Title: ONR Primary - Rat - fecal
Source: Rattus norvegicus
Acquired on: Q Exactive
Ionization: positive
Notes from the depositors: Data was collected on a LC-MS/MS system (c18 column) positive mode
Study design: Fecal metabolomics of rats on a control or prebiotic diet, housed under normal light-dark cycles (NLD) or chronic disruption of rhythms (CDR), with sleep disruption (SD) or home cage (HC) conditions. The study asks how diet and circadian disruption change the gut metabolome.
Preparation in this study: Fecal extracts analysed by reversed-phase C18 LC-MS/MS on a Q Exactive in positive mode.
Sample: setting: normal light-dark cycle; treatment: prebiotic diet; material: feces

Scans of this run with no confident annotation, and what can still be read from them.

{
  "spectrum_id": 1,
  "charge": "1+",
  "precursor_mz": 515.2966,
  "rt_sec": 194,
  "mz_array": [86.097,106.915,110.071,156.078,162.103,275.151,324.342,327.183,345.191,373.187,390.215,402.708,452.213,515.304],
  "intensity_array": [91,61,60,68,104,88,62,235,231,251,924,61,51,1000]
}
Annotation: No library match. No formula scored well. Small ions: 162.103 C9H12N3+, 110.071 C5H8N3+, 86.097 C5H12N+.

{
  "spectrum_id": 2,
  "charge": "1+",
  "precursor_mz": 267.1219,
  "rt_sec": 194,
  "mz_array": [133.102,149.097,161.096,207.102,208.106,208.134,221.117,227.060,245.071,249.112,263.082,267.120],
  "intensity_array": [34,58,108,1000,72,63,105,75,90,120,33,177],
  "ann": ["","C10H13O+","C11H13O+","C12H15O3+ loss of C2H4O2","","","C13H17O3+ loss of CH2O2","","","C14H17O4+ loss of H2O","","precursor"]
}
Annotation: Ion C14H19O5+, likely [M+H]+ of C14H18O5; structure open. (p = 0.90).
Possible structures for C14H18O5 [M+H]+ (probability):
  Cc1c(C=CCCC(=O)O)oc(CCC(=O)O)c1C (in silico) 17%
  other 83%

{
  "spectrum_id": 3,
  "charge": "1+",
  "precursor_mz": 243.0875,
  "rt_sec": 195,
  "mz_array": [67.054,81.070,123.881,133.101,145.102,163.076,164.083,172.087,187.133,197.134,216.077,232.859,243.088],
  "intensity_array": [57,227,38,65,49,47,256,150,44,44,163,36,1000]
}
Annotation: Ion formula probably C12H11N4O2+.

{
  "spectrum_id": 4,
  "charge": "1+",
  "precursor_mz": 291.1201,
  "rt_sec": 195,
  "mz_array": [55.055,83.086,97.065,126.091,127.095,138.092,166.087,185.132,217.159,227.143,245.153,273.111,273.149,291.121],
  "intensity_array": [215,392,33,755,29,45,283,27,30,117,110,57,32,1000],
  "ann": ["C4H7+","C6H11+","C6H9O+","C7H12NO+","","C8H12NO+","C9H12NO2+","","","","","","","precursor"]
}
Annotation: Ion formula probably C11H19N2O7+. The call may need more than this one scan. (p = 0.62).
Possible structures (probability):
  Chrysopine, NC(=O)CCC1NCC2(OCC(O)C(O)C2O)OC1=O as [M+H]+ 13%
  NC(=O)CCC(NCC(=O)C(O)C(O)C(O)CO)C(=O)O as [M+H-H2O]+ 12%
  other 75%

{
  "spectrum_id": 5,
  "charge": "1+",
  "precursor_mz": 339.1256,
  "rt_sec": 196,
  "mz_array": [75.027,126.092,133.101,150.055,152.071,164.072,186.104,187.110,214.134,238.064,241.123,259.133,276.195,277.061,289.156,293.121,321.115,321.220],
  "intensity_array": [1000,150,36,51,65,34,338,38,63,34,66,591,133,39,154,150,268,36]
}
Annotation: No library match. No formula scored well. Precursor loses H2O to 321.115, CH2O2 to 293.121. Small ions: 126.092 C7H12NO+.

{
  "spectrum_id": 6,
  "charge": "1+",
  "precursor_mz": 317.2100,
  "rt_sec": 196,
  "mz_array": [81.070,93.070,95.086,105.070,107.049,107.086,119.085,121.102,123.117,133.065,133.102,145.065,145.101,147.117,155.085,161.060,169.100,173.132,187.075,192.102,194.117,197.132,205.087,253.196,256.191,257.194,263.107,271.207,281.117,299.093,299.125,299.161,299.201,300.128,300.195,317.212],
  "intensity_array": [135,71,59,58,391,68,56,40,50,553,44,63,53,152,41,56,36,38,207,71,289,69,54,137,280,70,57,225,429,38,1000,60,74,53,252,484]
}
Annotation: The ion is C20H29O3+.

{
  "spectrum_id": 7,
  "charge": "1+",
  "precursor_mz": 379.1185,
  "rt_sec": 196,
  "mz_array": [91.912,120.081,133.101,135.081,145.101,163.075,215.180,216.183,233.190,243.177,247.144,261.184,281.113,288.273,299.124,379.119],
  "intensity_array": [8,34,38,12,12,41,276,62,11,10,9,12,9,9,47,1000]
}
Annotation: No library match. No formula scored well. Small ions: 133.101 C10H13+, 120.081 C8H10N+.

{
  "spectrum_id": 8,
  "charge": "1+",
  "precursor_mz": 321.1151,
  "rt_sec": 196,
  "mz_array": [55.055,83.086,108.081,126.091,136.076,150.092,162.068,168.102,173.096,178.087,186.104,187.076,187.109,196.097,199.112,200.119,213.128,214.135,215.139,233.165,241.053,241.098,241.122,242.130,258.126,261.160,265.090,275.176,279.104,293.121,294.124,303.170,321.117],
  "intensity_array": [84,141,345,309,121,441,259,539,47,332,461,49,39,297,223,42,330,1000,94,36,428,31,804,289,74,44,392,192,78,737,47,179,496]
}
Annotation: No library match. No formula scored well. Precursor loses CO to 293.121. Small ions: 136.076 C8H10NO+, 126.091 C7H12NO+, 108.081 C7H10N+, 83.086 C6H11+, 55.055 C4H7+.

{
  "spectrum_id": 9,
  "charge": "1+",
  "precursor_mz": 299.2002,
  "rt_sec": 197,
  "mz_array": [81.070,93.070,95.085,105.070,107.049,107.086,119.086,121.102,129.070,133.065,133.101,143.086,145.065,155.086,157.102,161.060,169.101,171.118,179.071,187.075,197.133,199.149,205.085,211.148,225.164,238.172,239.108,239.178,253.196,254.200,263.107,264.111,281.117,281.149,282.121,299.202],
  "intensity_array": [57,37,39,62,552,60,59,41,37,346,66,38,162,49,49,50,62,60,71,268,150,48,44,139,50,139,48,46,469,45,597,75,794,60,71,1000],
  "ann": ["C6H9+","C7H9+","C7H11+","C8H9+","C7H7O+","C8H11+","C9H11+","C9H13+","C10H9+","C9H9O+","C10H13+","C11H11+","C10H9O+","C12H11+","C12H13+","C10H9O2+","C13H13+","C13H15+","","C12H11O2+","C15H17+","C15H19+","","C16H19+ loss of C4H8O2","C17H21+ loss of C3H6O2","C18H22+•","","","C19H25+ loss of CH2O2","","","","","","","precursor"]
}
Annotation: Ion formula probably C20H27O2+. (p = 0.50)

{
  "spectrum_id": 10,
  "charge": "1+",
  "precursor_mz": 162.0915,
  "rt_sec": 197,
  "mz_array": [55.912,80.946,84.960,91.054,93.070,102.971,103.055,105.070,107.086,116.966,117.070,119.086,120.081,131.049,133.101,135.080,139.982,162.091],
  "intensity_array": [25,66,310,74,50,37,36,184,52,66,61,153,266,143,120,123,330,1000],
  "ann": ["","","","C7H7+ loss of C3H5NO","C7H9+ loss of C3H3NO","","C8H7+ loss of C2H5NO","C8H9+ loss of C2H3NO","C8H11+ loss of C2HNO","","C9H9+ loss of CH3NO","C9H11+ loss of HNCO","C8H10N+ loss of C2H2O","C9H7O+ loss of CH5N","","C9H11O+ loss of HCN","","precursor"]
}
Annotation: The ion is C10H12NO+. (p = 0.94)

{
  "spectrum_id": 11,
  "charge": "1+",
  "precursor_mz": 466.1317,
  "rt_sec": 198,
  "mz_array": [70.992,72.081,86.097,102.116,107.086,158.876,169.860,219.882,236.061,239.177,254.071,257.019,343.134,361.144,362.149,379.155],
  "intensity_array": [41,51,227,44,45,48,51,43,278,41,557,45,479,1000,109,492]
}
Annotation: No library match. No formula scored well. Small ions: 86.097 C5H12N+, 72.081 C4H10N+. Often a marker: 86.097 (leucine or isoleucine immonium); isomers are possible.

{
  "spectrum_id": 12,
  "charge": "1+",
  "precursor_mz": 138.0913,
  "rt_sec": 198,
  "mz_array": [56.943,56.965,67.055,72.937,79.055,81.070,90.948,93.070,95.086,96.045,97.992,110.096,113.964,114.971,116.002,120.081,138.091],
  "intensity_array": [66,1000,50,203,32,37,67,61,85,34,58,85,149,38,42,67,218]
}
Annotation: The ion is C8H12NO+. Much of the strong signal is not assigned to this ion.

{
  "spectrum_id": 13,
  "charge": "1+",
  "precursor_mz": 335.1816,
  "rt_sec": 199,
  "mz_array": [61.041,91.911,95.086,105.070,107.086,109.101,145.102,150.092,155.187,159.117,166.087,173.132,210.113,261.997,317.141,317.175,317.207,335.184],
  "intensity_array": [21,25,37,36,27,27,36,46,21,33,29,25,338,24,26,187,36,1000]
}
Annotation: Ion formula probably C17H28NaO5+. This scan alone may not settle the call.

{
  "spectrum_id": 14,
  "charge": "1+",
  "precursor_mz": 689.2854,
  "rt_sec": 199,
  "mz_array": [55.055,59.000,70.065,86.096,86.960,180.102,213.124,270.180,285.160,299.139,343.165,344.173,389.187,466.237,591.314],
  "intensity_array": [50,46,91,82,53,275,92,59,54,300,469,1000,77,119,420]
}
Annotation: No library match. No formula scored well. Small ions: 86.096 C5H12N+, 70.065 C4H8N+.

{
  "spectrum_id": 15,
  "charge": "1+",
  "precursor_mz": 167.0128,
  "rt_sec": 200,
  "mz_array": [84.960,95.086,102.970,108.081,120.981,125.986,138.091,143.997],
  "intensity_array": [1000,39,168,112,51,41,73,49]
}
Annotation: Reads as inorganic or metal-containing ion. (p = 0.80)

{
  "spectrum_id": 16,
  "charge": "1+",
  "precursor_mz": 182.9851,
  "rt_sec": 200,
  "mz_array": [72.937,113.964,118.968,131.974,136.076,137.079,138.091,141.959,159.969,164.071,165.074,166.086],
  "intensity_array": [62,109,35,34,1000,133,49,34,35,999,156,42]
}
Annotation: Probably not a sample metabolite as such: iron adduct ion, FeC5H7N2O2+. This scan alone may not settle the call. (p = 0.92)
